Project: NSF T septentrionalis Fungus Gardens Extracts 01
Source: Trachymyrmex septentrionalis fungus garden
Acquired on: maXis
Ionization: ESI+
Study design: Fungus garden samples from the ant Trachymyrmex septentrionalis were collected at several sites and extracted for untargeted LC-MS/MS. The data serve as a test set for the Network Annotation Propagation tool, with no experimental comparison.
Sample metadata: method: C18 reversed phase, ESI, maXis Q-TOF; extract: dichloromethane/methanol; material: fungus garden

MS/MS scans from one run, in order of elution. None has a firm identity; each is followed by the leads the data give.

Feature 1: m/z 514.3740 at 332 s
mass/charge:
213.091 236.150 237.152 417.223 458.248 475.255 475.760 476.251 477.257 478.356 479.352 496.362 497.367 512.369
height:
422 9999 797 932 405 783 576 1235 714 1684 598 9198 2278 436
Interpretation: Best ion formula, uncertain: C28H52NO7+. A better scan would help confirm this.
Peaks:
m/z 496.362 C28H50NO6+ (loss of H2O)
m/z 236.150 C10H22NO5+
m/z 213.091 C14H13O2+

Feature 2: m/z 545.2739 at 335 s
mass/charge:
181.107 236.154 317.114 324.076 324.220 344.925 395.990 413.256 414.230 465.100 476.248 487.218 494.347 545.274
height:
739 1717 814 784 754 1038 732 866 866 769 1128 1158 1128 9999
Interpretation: Best ion formula, uncertain: C29H38N4NaO5+. This ion alone may not settle the call.
Peaks:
m/z 545.274 C29H38N4NaO5+ precursor
m/z 487.218 C27H32N2NaO5+ (loss of C2H6N2)
m/z 414.230 C27H30N2O2+•
m/z 324.220 C21H28N2O+•
m/z 181.107 C7H17O5+

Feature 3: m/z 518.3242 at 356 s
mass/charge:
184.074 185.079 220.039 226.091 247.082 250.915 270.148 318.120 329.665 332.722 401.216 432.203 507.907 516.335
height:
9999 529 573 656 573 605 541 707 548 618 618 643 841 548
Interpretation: Tentatively the lipid LPC 18:3 (C26H48NO7P, [M+H]+).
Peaks:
m/z 270.148 C17H20NO2+
m/z 184.074 C5H15NO4P+

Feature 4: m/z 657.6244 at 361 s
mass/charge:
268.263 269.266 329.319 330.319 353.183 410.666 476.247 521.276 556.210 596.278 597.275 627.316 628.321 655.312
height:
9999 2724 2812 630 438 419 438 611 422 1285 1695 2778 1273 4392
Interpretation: Best ion formula, uncertain: C38H81N4O4+. This ion alone may not settle the call.

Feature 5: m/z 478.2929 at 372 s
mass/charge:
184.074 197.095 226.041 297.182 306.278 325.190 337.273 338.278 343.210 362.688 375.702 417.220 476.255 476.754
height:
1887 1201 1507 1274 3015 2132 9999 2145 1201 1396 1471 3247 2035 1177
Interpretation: Best ion formula, uncertain: C23H45NO7P+.

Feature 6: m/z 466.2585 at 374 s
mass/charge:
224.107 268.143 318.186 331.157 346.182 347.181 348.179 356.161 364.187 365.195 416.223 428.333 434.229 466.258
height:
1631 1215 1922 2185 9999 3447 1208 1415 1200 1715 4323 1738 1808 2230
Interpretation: Best ion formula, uncertain: C28H36NO5+.

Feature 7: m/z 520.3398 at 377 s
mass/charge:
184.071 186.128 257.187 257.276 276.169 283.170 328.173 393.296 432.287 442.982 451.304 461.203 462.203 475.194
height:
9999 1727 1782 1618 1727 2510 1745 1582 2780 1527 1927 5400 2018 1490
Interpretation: Ion formula C26H51NO7P+; adduct and structure open. A better scan would help confirm this. Some main peaks are unassigned, so the spectrum may be mixed.

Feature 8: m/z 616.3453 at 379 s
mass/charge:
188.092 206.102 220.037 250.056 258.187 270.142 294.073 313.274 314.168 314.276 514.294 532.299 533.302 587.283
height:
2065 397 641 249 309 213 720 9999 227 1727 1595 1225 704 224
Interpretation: Ion C27H55NO12P+, likely [M+H]+ of C27H54NO12P; structure open. Likely class: Glycerophospholipids.
Ranked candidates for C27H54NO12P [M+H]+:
CCCCCCCCCCCCCCCC(=O)OCC(O)COP(=O)(O)OCCNCC1(O)OCC(O)C(O)C1O 41%
CCCCCCCCCCCCCCCC(=O)OC(CO)COP(=O)(O)OCCNCC1(O)OCC(O)C(O)C1O 13%
other 46%
Peaks:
m/z 514.294 C26H45NO7P+ (loss of CH10O5)
m/z 313.274 C19H37O3+
m/z 294.073 C10H17NO7P+
m/z 220.037 C7H11NO5P+
m/z 188.092 C8H14NO4+

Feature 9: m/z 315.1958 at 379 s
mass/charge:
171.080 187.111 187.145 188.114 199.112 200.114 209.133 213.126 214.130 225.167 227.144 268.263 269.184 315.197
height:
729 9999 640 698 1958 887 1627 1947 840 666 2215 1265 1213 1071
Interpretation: Ion C20H27O3+, likely [M+H]+ of C20H26O3; structure open. A better scan would help confirm this.
Ranked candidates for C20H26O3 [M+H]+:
CC(C)c1ccc2c(c1)C(=O)CC1C(C)(C(=O)O)CCCC21C 36%
12-Oxograndiflorenic acid, C=C1CC23CCC4C(C)(C(=O)O)CCCC4(C)C2=CC(=O)C1C3 3%
other 61%
Peaks:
m/z 315.197 C20H27O3+ precursor
m/z 227.144 C16H19O+ (loss of C4H8O2)
m/z 209.133 C16H17+ (loss of C4H10O3)
m/z 199.112 C14H15O+ (loss of C6H12O2)
m/z 187.111 C13H15O+ (loss of C7H12O2)
m/z 171.080 C12H11O+ (loss of C8H16O2)

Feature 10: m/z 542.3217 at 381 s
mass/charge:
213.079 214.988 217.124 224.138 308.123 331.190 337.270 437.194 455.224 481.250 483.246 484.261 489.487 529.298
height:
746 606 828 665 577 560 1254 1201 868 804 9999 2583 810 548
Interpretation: Tentatively the lipid LPC 18:2 (C26H50NO7P, [M+Na]+).
Peaks:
m/z 483.246 C23H41NaO7P+ (loss of C3H9N)
m/z 337.270 C19H38NaO3+
m/z 308.123 C10H24NNaO6P+

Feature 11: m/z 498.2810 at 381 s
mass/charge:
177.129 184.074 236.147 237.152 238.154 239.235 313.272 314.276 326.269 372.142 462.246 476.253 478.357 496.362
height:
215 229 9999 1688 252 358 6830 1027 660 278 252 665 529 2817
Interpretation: Ion formula C22H45NO9P+; adduct and structure open. A better scan would help confirm this.

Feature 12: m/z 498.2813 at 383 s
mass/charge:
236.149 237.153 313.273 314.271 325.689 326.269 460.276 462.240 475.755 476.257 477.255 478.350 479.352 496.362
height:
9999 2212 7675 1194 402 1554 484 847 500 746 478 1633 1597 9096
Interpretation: Probably LPS 16:0, C22H44NO9P, as [M+H]+. A better scan would help confirm this.
Peaks:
m/z 326.269 C19H36NO3+ (loss of C3H9O6P)
m/z 313.273 C19H37O3+ (loss of C3H8NO6P)
m/z 236.149 C10H22NO5+

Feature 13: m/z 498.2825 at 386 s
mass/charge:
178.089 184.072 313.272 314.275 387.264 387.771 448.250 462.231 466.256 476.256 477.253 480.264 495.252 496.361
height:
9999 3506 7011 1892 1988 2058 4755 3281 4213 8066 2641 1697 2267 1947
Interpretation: Best ion formula, uncertain: C22H45NO9P+.

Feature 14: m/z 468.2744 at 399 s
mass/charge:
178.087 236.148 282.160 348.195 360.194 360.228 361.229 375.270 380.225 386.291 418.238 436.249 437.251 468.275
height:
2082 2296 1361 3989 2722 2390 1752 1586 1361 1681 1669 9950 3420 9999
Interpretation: Best ion formula, uncertain: C28H38NO5+. A better scan would help confirm this.
Peaks:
m/z 468.275 C28H38NO5+ precursor
m/z 436.249 C27H34NO4+ (loss of CH4O)
m/z 418.238 C27H32NO3+ (loss of CH6O2)
m/z 360.228 C22H32O4+•
m/z 360.194 C21H28O5+•
m/z 348.195 C23H26NO2+ (loss of C5H12O3)
m/z 282.160 C19H22O2+•
m/z 178.087 C10H12NO2+

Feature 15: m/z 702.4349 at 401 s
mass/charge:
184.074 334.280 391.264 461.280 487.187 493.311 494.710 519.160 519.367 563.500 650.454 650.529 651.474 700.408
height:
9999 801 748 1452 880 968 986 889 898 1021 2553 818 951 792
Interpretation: Tentatively the lipid PS 30:3 (C36H64NO10P, [M+H]+).
Peaks:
m/z 519.367 C31H51O6+ (loss of C5H14NO4P)
m/z 184.074 C5H15NO4P+

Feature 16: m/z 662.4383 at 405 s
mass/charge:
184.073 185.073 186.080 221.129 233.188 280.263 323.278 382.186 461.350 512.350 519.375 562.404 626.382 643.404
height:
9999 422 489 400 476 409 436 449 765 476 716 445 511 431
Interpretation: Probably PS 28:0, C34H66NO10P, as [M+H-H2O]+.
Peaks:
m/z 562.404 C33H57NO4P+ (loss of CH8O5)
m/z 512.350 C28H51NO5P+ (loss of C6H14O4)
m/z 280.263 C18H34NO+
m/z 184.073 C5H15NO4P+

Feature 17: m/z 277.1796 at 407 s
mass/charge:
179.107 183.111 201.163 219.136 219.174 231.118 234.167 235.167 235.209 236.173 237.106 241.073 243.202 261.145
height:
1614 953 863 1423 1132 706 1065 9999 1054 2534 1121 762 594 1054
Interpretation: Best ion formula, uncertain: C17H25O3+. A better scan would help confirm this.

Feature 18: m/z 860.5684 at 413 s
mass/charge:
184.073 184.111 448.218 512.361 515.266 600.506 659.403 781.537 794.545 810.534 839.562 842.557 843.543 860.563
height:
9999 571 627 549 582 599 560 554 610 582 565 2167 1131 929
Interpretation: Losses from the precursor: NH3 to 843.543, H2O to 842.557. No formula scored well. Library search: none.

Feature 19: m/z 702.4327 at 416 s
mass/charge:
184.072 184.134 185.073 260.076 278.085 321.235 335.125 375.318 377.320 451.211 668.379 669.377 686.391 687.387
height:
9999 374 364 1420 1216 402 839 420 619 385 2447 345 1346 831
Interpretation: Best ion formula, uncertain: C36H65NO10P+.

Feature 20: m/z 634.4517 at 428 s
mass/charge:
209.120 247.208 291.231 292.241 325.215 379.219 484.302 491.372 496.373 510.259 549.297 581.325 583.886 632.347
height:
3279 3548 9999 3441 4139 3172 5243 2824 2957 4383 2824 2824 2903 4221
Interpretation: Best ion formula, uncertain: C33H64NO10+.

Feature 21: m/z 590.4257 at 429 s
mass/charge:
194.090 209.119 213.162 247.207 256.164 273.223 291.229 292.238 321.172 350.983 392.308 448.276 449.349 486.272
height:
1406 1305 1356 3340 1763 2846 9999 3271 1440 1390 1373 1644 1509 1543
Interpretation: Best ion formula, uncertain: C31H60NO9+. A better scan would help confirm this.

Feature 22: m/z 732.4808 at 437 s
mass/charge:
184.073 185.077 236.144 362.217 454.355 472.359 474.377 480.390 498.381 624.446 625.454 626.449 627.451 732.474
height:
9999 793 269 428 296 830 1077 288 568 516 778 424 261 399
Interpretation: Probably PS 32:2, C38H70NO10P, as [M+H]+.
Peaks:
m/z 732.474 C38H71NO10P+ precursor
m/z 474.377 C26H52NO6+
m/z 362.217 C17H32NO7+
m/z 184.073 C5H15NO4P+

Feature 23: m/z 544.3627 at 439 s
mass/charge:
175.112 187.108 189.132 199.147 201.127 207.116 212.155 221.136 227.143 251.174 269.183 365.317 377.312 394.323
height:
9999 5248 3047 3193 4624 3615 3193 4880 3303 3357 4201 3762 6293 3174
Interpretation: Best ion formula, uncertain: C32H50NO6+. A better scan would help confirm this.

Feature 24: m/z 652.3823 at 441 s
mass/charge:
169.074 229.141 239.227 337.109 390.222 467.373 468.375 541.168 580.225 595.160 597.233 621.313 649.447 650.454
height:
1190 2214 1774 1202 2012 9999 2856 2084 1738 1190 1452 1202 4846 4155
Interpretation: Probably PS 25:1;O, C31H58NO11P, as [M+H]+.

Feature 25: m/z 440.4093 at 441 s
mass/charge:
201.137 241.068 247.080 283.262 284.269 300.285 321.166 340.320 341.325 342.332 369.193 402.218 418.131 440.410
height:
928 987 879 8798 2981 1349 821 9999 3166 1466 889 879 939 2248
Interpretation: Best ion formula, uncertain: C27H54NO3+.
Peaks:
m/z 440.410 C27H54NO3+ precursor
m/z 340.320 C21H42NO2+ (loss of C6H12O)
m/z 283.262 C18H35O2+ (loss of C9H19NO)

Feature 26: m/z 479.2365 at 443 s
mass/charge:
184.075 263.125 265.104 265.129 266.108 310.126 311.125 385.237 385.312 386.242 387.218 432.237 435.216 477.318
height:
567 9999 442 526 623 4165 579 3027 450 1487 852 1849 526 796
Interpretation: Best ion formula, uncertain: C22H36N2NaO8+.
Peaks:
m/z 311.125 C14H19N2O6+ (loss of C8H17NaO2)
m/z 310.126 C13H21NNaO6+ (loss of C9H15NO2)
m/z 263.125 C13H20NaO4+
m/z 184.075 C12H10NO+

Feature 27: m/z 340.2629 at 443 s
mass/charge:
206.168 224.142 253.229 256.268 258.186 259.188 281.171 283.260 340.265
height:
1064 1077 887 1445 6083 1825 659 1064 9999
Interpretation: Ion formula C23H34NO+; adduct and structure open. A better scan would help confirm this.

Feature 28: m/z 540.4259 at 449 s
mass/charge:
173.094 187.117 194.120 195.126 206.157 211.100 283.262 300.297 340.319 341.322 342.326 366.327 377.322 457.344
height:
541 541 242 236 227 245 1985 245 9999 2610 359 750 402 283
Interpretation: Best ion formula, uncertain: C31H58NO6+. A better scan would help confirm this.

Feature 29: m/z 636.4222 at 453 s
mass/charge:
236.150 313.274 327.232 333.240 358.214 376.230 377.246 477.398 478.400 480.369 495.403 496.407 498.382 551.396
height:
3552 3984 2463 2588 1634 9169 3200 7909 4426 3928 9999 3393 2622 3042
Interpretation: Best ion formula, uncertain: C32H63NO9P+. Likely class: Glycerophospholipids.
Peaks:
m/z 495.403 C30H55O5+ (loss of C2H8NO4P)
m/z 480.369 C28H50NO5+ (loss of C4H13O4P)
m/z 478.400 C26H57NO4P+ (loss of C6H6O5)
m/z 377.246 C19H38O5P+
m/z 358.214 C18H33NO4P+
m/z 327.232 C22H31O2+
m/z 313.274 C19H37O3+
m/z 236.150 C10H22NO5+
